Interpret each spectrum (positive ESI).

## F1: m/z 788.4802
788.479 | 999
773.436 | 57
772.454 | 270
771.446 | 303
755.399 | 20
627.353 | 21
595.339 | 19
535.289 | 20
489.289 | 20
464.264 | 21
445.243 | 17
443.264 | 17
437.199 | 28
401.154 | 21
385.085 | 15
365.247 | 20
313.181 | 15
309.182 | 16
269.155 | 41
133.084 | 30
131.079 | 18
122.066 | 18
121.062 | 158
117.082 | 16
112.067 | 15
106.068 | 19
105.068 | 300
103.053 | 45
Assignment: Losses from the precursor: NH3 to 771.446. Small ions: 131.079 C5H11N2O2+. RT 19.6 min.

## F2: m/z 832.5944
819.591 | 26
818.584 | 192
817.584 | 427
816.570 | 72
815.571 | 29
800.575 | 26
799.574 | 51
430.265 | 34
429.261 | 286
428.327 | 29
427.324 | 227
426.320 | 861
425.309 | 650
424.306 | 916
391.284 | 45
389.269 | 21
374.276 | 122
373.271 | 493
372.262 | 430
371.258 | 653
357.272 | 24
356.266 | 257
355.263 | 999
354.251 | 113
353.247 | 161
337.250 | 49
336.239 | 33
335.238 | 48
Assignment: Ion formula probably C48H82NO10+. Class: Steroids and steroid derivatives. (p = 0.77). RT 16.4 min.
Peaks:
- 337.250 C24H33O+
- 353.247 C24H33O2+
- 354.251 C16H36NO7+
- 355.263 C24H35O2+
- 371.258 C24H35O3+
- 373.271 C24H37O3+
- 391.284 C24H39O4+
- 424.306 C24H42NO5+
- 425.309 C21H45O8+
- 426.320 C24H44NO5+

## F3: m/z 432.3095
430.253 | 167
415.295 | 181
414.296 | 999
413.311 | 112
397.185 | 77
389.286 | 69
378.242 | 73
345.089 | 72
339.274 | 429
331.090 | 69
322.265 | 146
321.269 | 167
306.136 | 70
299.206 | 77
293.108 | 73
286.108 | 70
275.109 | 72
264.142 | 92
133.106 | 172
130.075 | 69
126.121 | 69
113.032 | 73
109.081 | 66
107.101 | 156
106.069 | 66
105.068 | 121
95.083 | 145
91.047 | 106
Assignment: Ion formula probably C26H42NO4+. (p = 0.83). RT 16.8 min.
Peaks:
- 105.068 C8H9+
- 414.296 C26H40NO3+ loss of H2O

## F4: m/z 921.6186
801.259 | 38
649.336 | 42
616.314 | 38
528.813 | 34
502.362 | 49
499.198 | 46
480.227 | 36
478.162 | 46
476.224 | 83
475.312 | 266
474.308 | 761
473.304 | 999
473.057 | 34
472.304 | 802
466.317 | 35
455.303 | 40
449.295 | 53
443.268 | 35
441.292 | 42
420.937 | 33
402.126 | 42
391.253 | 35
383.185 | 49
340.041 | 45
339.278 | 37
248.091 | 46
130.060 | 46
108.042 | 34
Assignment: Ion formula probably C52H86N2NaO10+. (p = 0.89). RT 17.3 min.

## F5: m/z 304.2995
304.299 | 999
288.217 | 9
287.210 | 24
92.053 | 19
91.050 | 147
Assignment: Ion formula probably C21H38N+. RT 18.7 min.

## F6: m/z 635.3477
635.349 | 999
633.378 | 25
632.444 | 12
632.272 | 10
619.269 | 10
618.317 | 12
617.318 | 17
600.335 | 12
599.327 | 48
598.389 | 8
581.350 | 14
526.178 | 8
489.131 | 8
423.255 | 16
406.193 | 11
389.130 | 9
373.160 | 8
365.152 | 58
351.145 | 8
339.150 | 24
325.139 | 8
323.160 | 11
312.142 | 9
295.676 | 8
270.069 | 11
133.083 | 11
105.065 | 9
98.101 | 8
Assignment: Losses from the precursor: NH3 to 618.317, 2 H2O to 599.327. RT 18.0 min.

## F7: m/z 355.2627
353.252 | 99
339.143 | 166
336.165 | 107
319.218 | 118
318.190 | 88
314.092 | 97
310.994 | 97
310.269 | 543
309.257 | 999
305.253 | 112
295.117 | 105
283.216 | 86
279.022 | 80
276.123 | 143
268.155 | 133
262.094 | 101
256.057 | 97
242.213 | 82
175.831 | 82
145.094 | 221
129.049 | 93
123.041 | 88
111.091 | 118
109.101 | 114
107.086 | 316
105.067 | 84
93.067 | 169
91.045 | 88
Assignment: Losses from the precursor: CH2O2 to 309.257. Small ions: 107.086 C8H11+. RT 18.7 min.

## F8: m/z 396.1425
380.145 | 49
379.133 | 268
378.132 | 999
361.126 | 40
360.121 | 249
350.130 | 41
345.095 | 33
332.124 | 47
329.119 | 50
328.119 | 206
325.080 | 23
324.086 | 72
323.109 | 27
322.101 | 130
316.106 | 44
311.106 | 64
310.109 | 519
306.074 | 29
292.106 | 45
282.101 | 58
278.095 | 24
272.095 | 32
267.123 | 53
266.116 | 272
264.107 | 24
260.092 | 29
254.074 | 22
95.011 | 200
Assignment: Candidate ion formulas, none certain: C20H23NNaO6+ (97% of fragment height). The first would be C20H23NO6 as [M+Na]+. If C20H23NNaO6+: main product ions: 378.132 C20H21NNaO5+, 332.124 C19H19NNaO3+, 328.119 C18H18NO5+, 322.101 C17H17NNaO4+, 310.109 C18H16NO4+. Losses from the precursor: H2O to 378.132, 2 H2O to 360.121. RT 19.4 min.

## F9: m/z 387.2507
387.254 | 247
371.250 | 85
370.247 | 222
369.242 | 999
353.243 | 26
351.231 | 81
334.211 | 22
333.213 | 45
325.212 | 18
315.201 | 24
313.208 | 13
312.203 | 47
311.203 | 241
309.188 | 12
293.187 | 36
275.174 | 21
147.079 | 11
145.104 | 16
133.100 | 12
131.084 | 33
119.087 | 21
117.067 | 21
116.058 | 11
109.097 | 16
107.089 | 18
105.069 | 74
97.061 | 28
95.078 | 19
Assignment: Ion formula probably C24H35O4+. This spectrum alone may not be enough to confirm it. (p = 0.61). RT 17.1 min.
Candidates, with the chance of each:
- 12alpha-hydroxy-3-oxochola-4,6-dien-24-oate, CC(CCC(=O)O)C1CCC2C3C=CC4=CC(=O)CCC4(C)C3CC(O)C12C as [M+H]+ (0.11)
- 3alpha,12alpha-Dihydroxy-6-oxo-5beta-chol-7-en-24-oic Acid, CC(CCC(=O)O)C1CCC2C3=CC(=O)C4CC(O)CCC4(C)C3CC(O)C21C as [M+H-H2O]+ (0.03)
- something else (0.86)
Peaks:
- 105.069 C8H9+
- 311.203 C21H27O2+ loss of C3H8O2
- 351.231 C24H31O2+ loss of 2 H2O
- 369.242 C24H33O3+ loss of H2O
- 387.254 C24H35O4+ (precursor)

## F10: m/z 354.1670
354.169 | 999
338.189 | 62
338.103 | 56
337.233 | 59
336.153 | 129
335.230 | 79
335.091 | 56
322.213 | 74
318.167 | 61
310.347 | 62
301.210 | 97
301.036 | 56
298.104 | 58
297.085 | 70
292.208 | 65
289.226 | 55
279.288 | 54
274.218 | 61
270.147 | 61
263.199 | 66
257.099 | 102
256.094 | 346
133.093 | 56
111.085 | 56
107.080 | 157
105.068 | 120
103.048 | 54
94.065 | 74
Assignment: Candidate ion formulas, none certain: C16H24N3O6+ (51% of fragment height). Losses from the precursor: H2O to 336.153, C4H8 to 298.104. Small ions: 103.048 C3H7N2O2+. RT 18.0 min.

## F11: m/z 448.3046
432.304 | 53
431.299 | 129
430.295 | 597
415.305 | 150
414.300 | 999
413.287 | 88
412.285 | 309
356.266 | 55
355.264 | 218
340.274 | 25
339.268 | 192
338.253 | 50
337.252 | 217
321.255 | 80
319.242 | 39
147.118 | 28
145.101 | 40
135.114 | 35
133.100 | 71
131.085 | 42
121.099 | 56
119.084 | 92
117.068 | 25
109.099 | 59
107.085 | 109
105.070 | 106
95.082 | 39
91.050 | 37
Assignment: The ion is C26H42NO5+. Class: Steroids and steroid derivatives. (p = 1.00). RT 17.3 min.
Peaks:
- 105.070 C8H9+
- 107.085 C8H11+
- 119.084 C9H11+
- 131.085 C10H11+
- 133.100 C10H13+
- 145.101 C11H13+
- 321.255 C24H33+ loss of C2H9NO5
- 337.252 C24H33O+ loss of C2H9NO4
- 339.268 C24H35O+ loss of C2H7NO4
- 355.264 C24H35O2+ loss of C2H7NO3
- 412.285 C26H38NO3+ loss of 2 H2O
- 430.295 C26H40NO4+ loss of H2O

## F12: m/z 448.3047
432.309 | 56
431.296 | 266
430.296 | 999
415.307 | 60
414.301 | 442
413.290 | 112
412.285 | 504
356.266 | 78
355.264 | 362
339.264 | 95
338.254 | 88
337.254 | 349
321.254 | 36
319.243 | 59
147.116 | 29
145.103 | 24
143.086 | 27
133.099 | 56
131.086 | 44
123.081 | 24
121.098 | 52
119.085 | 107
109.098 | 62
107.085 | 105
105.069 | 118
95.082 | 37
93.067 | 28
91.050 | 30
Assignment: Ion C26H42NO5+, likely [M+H]+ of C26H41NO5; structure open. Class: Steroids and steroid derivatives. (p = 0.78). RT 17.4 min.
Candidates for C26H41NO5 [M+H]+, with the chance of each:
- CC(CCC(=O)NCC(=O)O)C1CCC2C3CCC4CC(=O)CCC4(C)C3CC(O)C12C (in silico) (0.08)
- CC(CCC(=O)NCC(=O)O)C1CCC2C3C(O)CC4CC(=O)CCC4(C)C3CCC12C (in silico) (0.04)
- something else (0.88)
Peaks:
- 105.069 C8H9+
- 107.085 C8H11+
- 119.085 C9H11+
- 131.086 C10H11+
- 337.254 C24H33O+ loss of C2H9NO4
- 339.264 C24H35O+ loss of C2H7NO4
- 355.264 C24H35O2+ loss of C2H7NO3
- 412.285 C26H38NO3+ loss of 2 H2O
- 430.296 C26H40NO4+ loss of H2O

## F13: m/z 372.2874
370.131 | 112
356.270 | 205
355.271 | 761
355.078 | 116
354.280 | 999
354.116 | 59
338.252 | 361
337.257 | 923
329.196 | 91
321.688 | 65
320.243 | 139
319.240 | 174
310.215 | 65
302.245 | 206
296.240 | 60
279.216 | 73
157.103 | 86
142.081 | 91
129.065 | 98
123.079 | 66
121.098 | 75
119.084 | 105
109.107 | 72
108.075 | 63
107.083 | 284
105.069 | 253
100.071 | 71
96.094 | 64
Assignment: The ion is C24H38NO2+. A better scan would help confirm this. RT 17.5 min.

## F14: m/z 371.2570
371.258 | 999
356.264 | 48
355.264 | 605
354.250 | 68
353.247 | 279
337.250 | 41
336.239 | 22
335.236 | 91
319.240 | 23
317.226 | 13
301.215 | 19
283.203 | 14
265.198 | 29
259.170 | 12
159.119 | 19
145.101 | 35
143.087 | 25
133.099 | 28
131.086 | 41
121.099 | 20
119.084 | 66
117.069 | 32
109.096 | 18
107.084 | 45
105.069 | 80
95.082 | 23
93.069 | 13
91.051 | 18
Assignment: The ion is C24H35O3+. May be an in-source fragment. RT 16.5 min.

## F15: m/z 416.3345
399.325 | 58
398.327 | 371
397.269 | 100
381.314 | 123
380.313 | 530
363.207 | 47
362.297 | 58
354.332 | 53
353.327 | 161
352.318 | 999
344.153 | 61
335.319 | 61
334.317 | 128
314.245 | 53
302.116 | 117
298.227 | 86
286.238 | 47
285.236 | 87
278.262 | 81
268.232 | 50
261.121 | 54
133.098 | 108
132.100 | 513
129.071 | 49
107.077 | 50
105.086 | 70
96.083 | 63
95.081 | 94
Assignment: Candidate ion formulas, none certain: C23H46NO5+ (58% of fragment height). The first would be C23H45NO5 as [M+H]+. If C23H46NO5+: assigned ions: 398.327 C23H44NO4+, 380.313 C23H42NO3+, 352.318 C22H42NO2+, 314.245 C21H32NO+, 286.238 C16H32NO3+, 132.100 C6H14NO2+, 129.071 C10H9+. Losses from the precursor: 2 H2O to 380.313, CH2O2 + H2O to 352.318. RT 19.1 min.

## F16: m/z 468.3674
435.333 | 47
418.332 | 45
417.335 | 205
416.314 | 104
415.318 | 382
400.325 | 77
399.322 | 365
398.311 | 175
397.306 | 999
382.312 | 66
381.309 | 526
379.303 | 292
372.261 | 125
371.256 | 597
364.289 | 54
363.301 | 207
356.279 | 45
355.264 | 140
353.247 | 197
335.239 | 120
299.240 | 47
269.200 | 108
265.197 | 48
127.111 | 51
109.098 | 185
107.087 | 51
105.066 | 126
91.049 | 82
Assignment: The ion is C27H50NO5+. A better scan would help confirm this. RT 16.6 min.

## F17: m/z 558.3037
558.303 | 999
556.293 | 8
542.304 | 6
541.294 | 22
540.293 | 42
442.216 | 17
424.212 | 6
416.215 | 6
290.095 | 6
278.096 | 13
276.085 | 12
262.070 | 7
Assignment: Candidate ion formulas, none certain: C26H44N3O10+ (92% of fragment height). Losses from the precursor: H2O to 540.293. RT 16.8 min.

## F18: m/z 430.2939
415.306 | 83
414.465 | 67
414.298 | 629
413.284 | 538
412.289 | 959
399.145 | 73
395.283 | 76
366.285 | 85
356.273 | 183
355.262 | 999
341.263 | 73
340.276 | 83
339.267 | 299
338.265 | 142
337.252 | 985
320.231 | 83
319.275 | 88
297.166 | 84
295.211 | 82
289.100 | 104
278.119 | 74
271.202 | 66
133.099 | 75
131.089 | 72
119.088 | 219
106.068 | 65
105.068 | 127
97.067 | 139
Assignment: The ion is C26H40NO4+. A better scan would help confirm this. (p = 0.91). RT 17.4 min.
Peaks:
- 105.068 C8H9+
- 133.099 C10H13+
- 271.202 C19H27O+ loss of C7H13NO3
- 337.252 C24H33O+ loss of C2H7NO3
- 338.265 C20H36NO3+ loss of C6H4O
- 339.267 C24H35O+ loss of C2H5NO3
- 355.262 C24H35O2+ loss of C2H5NO2

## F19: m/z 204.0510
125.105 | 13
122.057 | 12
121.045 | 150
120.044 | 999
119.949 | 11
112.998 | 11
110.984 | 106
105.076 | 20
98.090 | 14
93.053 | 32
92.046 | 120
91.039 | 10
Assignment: Candidate ion formulas, none certain: C7H10NO6+ (57% of fragment height). RT 17.0 min.

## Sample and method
Source: Bacteria (unidentified marine isolate)
Acquired on: micrOTOF-Q II
Insecticidal activity class: C
Material: bacterial culture extract
Method: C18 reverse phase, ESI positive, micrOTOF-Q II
Medium: A1 liquid medium
Extract: ethyl acetate
Data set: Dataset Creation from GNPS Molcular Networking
Keywords: Marine, Bacteria
MassIVE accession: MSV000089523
